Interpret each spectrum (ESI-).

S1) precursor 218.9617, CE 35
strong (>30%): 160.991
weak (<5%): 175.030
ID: Best ion formula, uncertain: C8H5Cl2O3-. A better scan would help confirm this. Some main peaks are unassigned, so the spectrum may be mixed. Retention time: 14.9 min.

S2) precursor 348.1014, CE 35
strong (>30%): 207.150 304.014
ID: Best ion formula, uncertain: C16H18N3O4S-. A better scan would help confirm this. Some main peaks are unassigned, so the spectrum may be mixed. Retention time: 14.9 min.

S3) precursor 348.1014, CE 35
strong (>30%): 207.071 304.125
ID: Best ion formula, uncertain: C16H18N3O4S-. A better scan would help confirm this. Retention time: 15.0 min.

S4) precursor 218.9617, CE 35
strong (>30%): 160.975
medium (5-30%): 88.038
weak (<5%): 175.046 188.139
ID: Best ion formula, uncertain: C8H5Cl2O3-. A better scan would help confirm this. Some main peaks are unassigned, so the spectrum may be mixed. Retention time: 15.0 min.

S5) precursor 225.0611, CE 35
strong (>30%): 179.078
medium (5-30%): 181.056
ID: Best ion formula, uncertain: C7H13O8-. Another ion of the same compound would help confirm this. Some main peaks are unassigned, so the spectrum may be mixed. Retention time: 15.0 min.

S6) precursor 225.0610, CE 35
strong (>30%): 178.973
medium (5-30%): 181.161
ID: Best ion formula, uncertain: C7H13O8-. Another ion of the same compound would help confirm this. Some main peaks are unassigned, so the spectrum may be mixed. Retention time: 15.0 min.

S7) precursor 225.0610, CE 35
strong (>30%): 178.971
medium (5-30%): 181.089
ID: Best ion formula, uncertain: C7H13O8-. Another ion of the same compound would help confirm this. Some main peaks are unassigned, so the spectrum may be mixed. Retention time: 15.1 min.

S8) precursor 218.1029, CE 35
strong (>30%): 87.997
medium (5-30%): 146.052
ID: Best ion formula, uncertain: C9H16NO5-. A better scan would help confirm this. Some main peaks are unassigned, so the spectrum may be mixed. Retention time: 15.1 min.

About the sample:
Listed for the study as a whole: Jatropha curcas, blank sample
Instrument: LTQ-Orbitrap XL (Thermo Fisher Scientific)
This injection: tissue: fruit; isolate: KDRI2022_SE15_JC0002; organism: Jatropha curcas
Data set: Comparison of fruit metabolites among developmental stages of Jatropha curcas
